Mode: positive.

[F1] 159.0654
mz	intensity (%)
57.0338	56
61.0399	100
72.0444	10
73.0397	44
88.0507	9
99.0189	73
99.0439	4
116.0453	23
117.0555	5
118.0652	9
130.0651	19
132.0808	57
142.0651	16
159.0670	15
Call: Best ion formula, uncertain: C7H11O4+. This spectrum alone may not be enough to confirm it. Some main peaks are unassigned, so the spectrum may be mixed. Observed at 377 s.

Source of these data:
Organism: Mus musculus
Preparation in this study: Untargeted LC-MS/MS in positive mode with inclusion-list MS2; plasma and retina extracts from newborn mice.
Method: positive mode LC-MS/MS
Study: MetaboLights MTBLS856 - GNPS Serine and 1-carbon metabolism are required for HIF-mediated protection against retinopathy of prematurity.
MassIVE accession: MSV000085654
